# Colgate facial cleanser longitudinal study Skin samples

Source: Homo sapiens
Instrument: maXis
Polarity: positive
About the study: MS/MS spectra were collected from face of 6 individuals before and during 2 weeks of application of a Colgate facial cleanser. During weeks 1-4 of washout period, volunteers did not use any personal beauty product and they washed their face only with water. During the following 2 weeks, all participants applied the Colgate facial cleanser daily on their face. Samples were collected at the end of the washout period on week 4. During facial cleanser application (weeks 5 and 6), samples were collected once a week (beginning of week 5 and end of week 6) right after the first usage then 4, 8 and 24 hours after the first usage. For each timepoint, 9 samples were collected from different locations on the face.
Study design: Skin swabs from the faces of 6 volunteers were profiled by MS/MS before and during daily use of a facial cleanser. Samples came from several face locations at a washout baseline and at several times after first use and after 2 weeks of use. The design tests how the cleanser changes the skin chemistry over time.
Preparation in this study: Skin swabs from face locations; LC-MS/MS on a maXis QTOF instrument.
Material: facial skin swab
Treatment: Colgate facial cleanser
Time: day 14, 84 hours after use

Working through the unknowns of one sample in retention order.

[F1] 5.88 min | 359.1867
148.9877;1000 <C2H6NaO4S+>
150.9845;129
165.1333;268
167.0007;287 <C4H7O5S+>
182.8165;121
235.2114;327
245.1830;162
259.1685;276
281.2485;287
357.2750;132
359.1825;489 <precursor>
ID: Likely formula C16H32O5S ([M+Na]+, ion C16H32NaO5S+). This scan alone may not settle the call. (p = 0.78)

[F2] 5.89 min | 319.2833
85.0995;52
89.0563;314
107.0708;81 <C4H11O3+>
111.1121;61
133.0889;278
149.0598;61
151.0950;1000 <C6H15O4+>
152.0974;48
169.1973;163
213.2175;51
257.2463;42 <C16H33O2+>
273.1881;50
317.1968;41
319.2846;844 <precursor>
ID: Likely formula C18H38O4 ([M+H]+, ion C18H39O4+). This scan alone may not settle the call. (p = 0.91).
Possible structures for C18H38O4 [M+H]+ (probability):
  Triethylene Glycol Monododecyl Ether, CCCCCCCCCCCCOCCOCCOCCO 30%
  other 70%

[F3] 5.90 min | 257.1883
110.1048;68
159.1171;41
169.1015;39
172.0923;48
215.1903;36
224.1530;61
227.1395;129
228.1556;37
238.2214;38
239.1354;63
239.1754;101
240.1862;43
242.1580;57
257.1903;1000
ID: Composition C18H25O+; not identified further. This scan alone may not settle the call.

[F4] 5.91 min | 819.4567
138.9053;81
224.1623;83
296.2874;135
297.2450;81
341.2644;1000 <C18H38NaO4+>
342.2802;126
361.1940;82
421.2261;744 <C20H37O7S+>
422.2302;174
422.3438;71
423.2101;150
433.9362;82
577.9832;99
690.0221;81
ID: Ion formula probably C36H76NaO14S2+. This scan alone may not settle the call. (p = 0.79)

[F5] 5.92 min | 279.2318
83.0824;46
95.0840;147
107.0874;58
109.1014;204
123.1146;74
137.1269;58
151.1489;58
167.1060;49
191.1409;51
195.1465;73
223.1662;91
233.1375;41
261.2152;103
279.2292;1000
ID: Composition C18H31O2+; not identified further.

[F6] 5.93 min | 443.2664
107.0686;26
108.0684;27
133.0867;129 <C6H13O3+>
147.1113;35
151.0960;27
177.1073;44
179.1130;27
195.1209;81
258.2524;45
282.9844;29
307.8909;27
363.3109;1000 <C20H43O5+>
364.3114;278
424.3351;74
ID: Ion formula probably C20H43O8S+. This scan alone may not settle the call. (p = 0.71).
Possible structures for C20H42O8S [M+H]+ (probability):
  CCCCCCCCCCCCOCCOCCOCCOCCOS(=O)(=O)O 24%
  CCCCCCCCCCOCCOCCOCCOCCCCOS(=O)(=O)O 4%
  other 72%

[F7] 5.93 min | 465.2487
89.0590;57 <C4H9O2+>
133.0858;118 <C6H13O3+>
141.1660;21
177.1094;30
185.1873;24
229.2203;31
273.2448;33
283.1804;24
327.2002;80
385.2912;1000 <C20H42NaO5+>
386.2950;226
387.2972;41
ID: Tentatively CCCCCCCCCCCCOCCOCCOCCOCCOS(=O)(=O)O or a related isomer (C20H42O8S, [M+Na]+). This scan alone may not settle the call. (p = 0.60).
Possible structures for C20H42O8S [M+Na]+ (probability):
  CCCCCCCCCCCCOCCOCCOCCOCCOS(=O)(=O)O 60%
  other 40%

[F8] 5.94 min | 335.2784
89.0591;386
107.0735;47
133.0852;589
142.1657;38
152.1006;47
177.1137;174
195.1232;665 <C8H19O5+>
196.1285;106
199.1191;54
229.2153;102 <C14H29O2+>
241.1581;34
277.0258;31
291.2434;41
335.2793;1000 <precursor>
ID: Likely formula C18H38O5 ([M+H]+, ion C18H39O5+). This scan alone may not settle the call. (p = 0.89).
Possible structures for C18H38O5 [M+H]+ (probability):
  2-[2-[2-(2-decoxyethoxy)ethoxy]ethoxy]ethanol, CCCCCCCCCCOCCOCCOCCOCCO 31%
  2-[2-[2-[2-(3-methylnonoxy)ethoxy]ethoxy]ethoxy]ethanol, CCCCCCC(C)CCOCCOCCOCCOCCO 3%
  2-[2-[2-[2-(2-methylnonoxy)ethoxy]ethoxy]ethoxy]ethanol, CCCCCCCC(C)COCCOCCOCCOCCO 3%
  2-[2-[2-[2-(6-methylnonoxy)ethoxy]ethoxy]ethoxy]ethanol, CCCC(C)CCCCCOCCOCCOCCOCCO 3%
  other 60%

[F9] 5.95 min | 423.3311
89.0580;230
99.0514;37
127.1096;36
133.0856;416 <C6H13O3+>
141.1604;63
151.0888;33
162.1182;34
177.1119;229 <C8H17O4+>
185.1856;57
221.1456;35
229.2197;87
230.2218;46
283.1746;315 <C12H27O7+>
423.3326;1000 <precursor>
ID: Likely formula C22H46O7 ([M+H]+, ion C22H47O7+). This scan alone may not settle the call. (p = 0.78).
Possible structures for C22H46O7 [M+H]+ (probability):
  CCCCCCCCCCOCCOCCOCCOCCOCCOCCO 27%
  OCCCCCCCCCCCCOCCOCCOCCOCCOCCO 6%
  CCCCCC(CCCC)OCCOCCOCCOCCOCCOCCO 3%
  other 64%

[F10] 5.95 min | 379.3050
89.0638;174
133.0861;380 <C6H13O3+>
140.1435;86
171.1155;76 <C13H15+>
177.1106;158 <C8H17O4+>
178.1113;98
207.0581;72
221.1380;79 <C10H21O5+>
227.0576;70
229.2146;170 <C14H29O2+>
239.1489;488 <C10H23O6+>
240.1504;125
339.1520;80
379.3032;1000 <precursor>
ID: Likely formula C20H42O6 ([M+H]+, ion C20H43O6+). (p = 0.80).
Possible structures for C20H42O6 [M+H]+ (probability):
  2-[2-[2-[2-(2-decoxyethoxy)ethoxy]ethoxy]ethoxy]ethanol, CCCCCCCCCCOCCOCCOCCOCCOCCO 29%
  CC(C)CCCCCCCOCCOCCOCCOCCOCCO 14%
  CCCCCCC(C)CCOCCOCCOCCOCCOCCO 5%
  CC(C)CCCC(C)CCOCCOCCOCCOCCOCCO 4%
  other 48%

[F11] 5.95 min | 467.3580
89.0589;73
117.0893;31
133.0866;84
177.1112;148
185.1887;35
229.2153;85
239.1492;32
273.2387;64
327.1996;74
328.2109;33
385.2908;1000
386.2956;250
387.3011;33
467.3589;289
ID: Ion formula probably C24H51O8+. This scan alone may not settle the call. Much of the strong signal is not assigned to this ion.

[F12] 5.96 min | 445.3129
133.0864;10
151.1028;9
177.1091;13
195.1195;59
196.1261;11
363.3084;366 <C20H43O5+>
364.3115;141
365.3117;18
445.3120;1000 <precursor>
ID: Likely formula C22H46O7 ([M+Na]+, ion C22H46NaO7+). Another ion of the same compound would help confirm this. (p = 0.75)

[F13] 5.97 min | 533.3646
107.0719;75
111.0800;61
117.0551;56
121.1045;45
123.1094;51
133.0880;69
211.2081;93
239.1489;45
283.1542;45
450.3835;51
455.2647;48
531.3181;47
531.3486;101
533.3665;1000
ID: Ion formula probably C26H54NaO9+. Another ion of the same compound would help confirm this.

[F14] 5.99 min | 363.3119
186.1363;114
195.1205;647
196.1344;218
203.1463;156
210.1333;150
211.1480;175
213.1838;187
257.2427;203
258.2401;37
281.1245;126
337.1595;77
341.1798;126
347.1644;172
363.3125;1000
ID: Ion formula probably C20H43O5+. This scan alone may not settle the call. Much of the strong signal is not assigned to this ion.

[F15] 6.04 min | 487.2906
89.0601;66 <C4H9O2+>
117.0922;30
133.0844;132 <C6H13O3+>
177.1107;151 <C8H17O4+>
195.1302;23
213.2211;54 <C14H29O+>
216.8979;30
239.1437;146 <C17H19O+>
257.2499;50
363.3173;25
407.3350;1000 <C22H47O6+>
408.3412;257
409.3398;43
459.2696;26
ID: Likely C12-alkyl-5-ethoxy-sulfate, CCCCCCCCCCCCOCCOCCOCCOCCOCCOS(=O)(=O)O or a close isomer (C22H46O9S, [M+H]+). Likely class: Organic sulfuric acids and derivatives. (p = 0.73).
Possible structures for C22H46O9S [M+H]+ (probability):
  C12-alkyl-5-ethoxy-sulfate, CCCCCCCCCCCCOCCOCCOCCOCCOCCOS(=O)(=O)O 73%
  other 27%

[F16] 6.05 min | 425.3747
95.0845;199 <C7H11+>
99.0060;266
181.1189;165
198.9907;148
287.0406;171
307.2612;944 <C20H35O2+>
308.2701;510
322.3098;1000 <C21H40NO+>
323.3151;570
361.1705;268
379.1812;240
397.1931;233
407.3358;413
425.3794;291
ID: Likely formula C25H48N2O3 ([M+H]+, ion C25H49N2O3+). This scan alone may not settle the call. (p = 0.90).
Possible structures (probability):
  CCCCCCCCC=CCCCCCCCC(=O)NCCC[N+](C)(C)CC(=O)[O-] as [M+H]+ 34%
  CCCCCCCCC=CCCCCCCCC(=O)NCCC[N+](C)(C)CC(=O)O as [M]+ 17%
  CCCCCCC=CCCCCCCCCCC(=O)NCCC[N+](C)(C)CC(=O)[O-] as [M+H]+ 5%
  other 44%

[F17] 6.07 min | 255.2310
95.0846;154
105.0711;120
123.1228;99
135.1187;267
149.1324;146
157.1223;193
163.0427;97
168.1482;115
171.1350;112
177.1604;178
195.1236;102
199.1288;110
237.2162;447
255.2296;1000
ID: Likely formula C16H30O2 ([M+H]+, ion C16H31O2+).

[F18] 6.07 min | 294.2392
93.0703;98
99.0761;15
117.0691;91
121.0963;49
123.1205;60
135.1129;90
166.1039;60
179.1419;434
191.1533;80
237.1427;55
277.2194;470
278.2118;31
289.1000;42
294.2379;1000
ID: Composition C16H33NNaO2+; not identified further. Another ion of the same compound would help confirm this.

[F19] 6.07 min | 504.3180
89.0581;92
133.0857;265 <C6H13O3+>
151.0977;77
178.1113;72
237.1448;78
239.1463;276 <C14H23OS+>
307.2587;83
341.2330;73 <C19H33O5+>
398.2544;81 <C18H40NO6S+>
407.3388;1000 <C22H47O6+>
408.3298;198 <C21H46NO6+>
424.3646;792
425.3621;310
461.1761;89
ID: Tentatively C12-alkyl-5-ethoxy-sulfate, CCCCCCCCCCCCOCCOCCOCCOCCOCCOS(=O)(=O)O or a related isomer (C22H46O9S, [M+NH4]+). This scan alone may not settle the call. (p = 0.57).
Possible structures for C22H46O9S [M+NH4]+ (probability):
  C12-alkyl-5-ethoxy-sulfate, CCCCCCCCCCCCOCCOCCOCCOCCOCCOS(=O)(=O)O 57%
  other 43%

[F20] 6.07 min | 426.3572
149.1003;60
263.2443;59
293.2679;82
307.2549;155
308.2676;76
322.3075;1000 <C21H40NO+>
323.3165;120
324.3260;65 <C21H42NO+>
343.1506;61
379.1404;82
379.1778;99
402.1949;69
424.3410;57
426.3524;264 <precursor>
ID: Ion formula probably C25H48NO4+. (p = 0.80)

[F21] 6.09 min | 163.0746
105.0345;414 <C7H5O+>
105.6120;21
105.9767;19
163.0759;1000 <precursor>
ID: Likely formula C10H10O2 ([M+H]+, ion C10H11O2+). This scan alone may not settle the call. (p = 0.72).
Possible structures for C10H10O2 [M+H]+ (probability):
  Allyl benzoate, C=CCOC(=O)c1ccccc1 20%
  Benzoylacetone, CC(=O)CC(=O)c1ccccc1 9%
  [6-(2-methoxyethenyl)cyclohexa-2,4-dien-1-ylidene]methanone, COC=CC1C=CC=CC1=C=O 8%
  other 63%

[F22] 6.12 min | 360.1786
91.0583;33
97.1001;58 <C7H13+>
105.0345;145 <C7H5O+>
106.0446;31
121.0986;39
151.1102;44 <C10H15O+>
163.0747;1000 <C10H11O2+>
164.0759;149
201.1605;33
211.1185;41
221.1166;42 <C13H17O3+>
246.9899;30
285.2047;47
315.2300;37
ID: [M+NH4]+ of C20H22O5; best candidate, uncertain: Di(propylene glycol) dibenzoate, CC(COCC(C)OC(=O)c1ccccc1)OC(=O)c1ccccc1. Likely class: Benzene and substituted derivatives. This scan alone may not settle the call. (p = 0.56).
Possible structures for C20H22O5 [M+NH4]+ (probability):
  Di(propylene glycol) dibenzoate, CC(COCC(C)OC(=O)c1ccccc1)OC(=O)c1ccccc1 56%
  2-(2-benzoyloxypropoxy)propyl benzoate, CC(COC(=O)c1ccccc1)OCC(C)OC(=O)c1ccccc1 10%
  2-(1-benzoyloxypropan-2-yloxy)propyl benzoate, CC(COC(=O)c1ccccc1)OC(C)COC(=O)c1ccccc1 5%
  3-(3-benzoyloxypropoxy)propyl benzoate, O=C(OCCCOCCCOC(=O)c1ccccc1)c1ccccc1 4%
  other 25%

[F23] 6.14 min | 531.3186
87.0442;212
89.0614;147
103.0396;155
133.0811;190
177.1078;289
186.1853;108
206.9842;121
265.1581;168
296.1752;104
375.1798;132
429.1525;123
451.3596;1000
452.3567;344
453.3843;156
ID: Ion formula probably C24H51O10S+. This scan alone may not settle the call.

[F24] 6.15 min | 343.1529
105.0329;199 <C7H5O+>
163.0748;1000 <C10H11O2+>
164.0777;120
240.2320;26
ID: [M+H]+ of C20H22O5; best candidate, uncertain: Di(propylene glycol) dibenzoate, CC(COCC(C)OC(=O)c1ccccc1)OC(=O)c1ccccc1. Likely class: Benzene and substituted derivatives. (p = 0.61).
Possible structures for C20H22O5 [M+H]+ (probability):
  Di(propylene glycol) dibenzoate, CC(COCC(C)OC(=O)c1ccccc1)OC(=O)c1ccccc1 61%
  2-(2-benzoyloxypropoxy)propyl benzoate, CC(COC(=O)c1ccccc1)OCC(C)OC(=O)c1ccccc1 11%
  3-(3-benzoyloxypropoxy)propyl benzoate, O=C(OCCCOCCCOC(=O)c1ccccc1)c1ccccc1 10%
  2-(1-benzoyloxypropan-2-yloxy)propyl benzoate, CC(COC(=O)c1ccccc1)OC(C)COC(=O)c1ccccc1 9%
  other 9%

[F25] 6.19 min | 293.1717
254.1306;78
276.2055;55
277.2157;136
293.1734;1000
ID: Ion formula probably C17H25O4+. This scan alone may not settle the call.

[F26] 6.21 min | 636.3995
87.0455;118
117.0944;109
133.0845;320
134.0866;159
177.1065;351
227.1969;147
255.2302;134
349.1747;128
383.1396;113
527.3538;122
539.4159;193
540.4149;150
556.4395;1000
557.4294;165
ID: Ion formula probably C28H62NO12S+. This scan alone may not settle the call.

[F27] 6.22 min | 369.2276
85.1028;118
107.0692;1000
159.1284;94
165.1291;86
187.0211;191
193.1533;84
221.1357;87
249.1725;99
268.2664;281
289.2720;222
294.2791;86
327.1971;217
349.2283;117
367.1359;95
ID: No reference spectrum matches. No confident formula. Precursor loses SO3 to 289.2720. Fragments with one fitting formula: 107.0692 C4H11O3+.

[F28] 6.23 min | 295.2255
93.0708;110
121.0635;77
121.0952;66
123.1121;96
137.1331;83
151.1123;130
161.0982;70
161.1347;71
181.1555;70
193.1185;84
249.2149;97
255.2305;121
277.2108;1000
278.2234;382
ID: Composition C18H31O3+; not identified further.

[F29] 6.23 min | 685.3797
189.0438;83
221.1339;110
227.1962;129
255.2239;169
291.2003;79 <C15H31O3S+>
305.1555;77
317.2068;142
383.1794;216
537.0458;80
605.4213;1000 <C30H62NaO10+>
606.4296;413
607.4263;97
669.4202;97
679.4227;71
ID: Likely formula C30H62O13S ([M+Na]+, ion C30H62NaO13S+). This scan alone may not settle the call. (p = 0.73).
Possible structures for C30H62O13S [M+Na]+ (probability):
  CCCCCCCCCCCCOCCOCCOCCOCCOCCOCCOCCOCCOCCOS(=O)(=O)O 34%
  other 66%
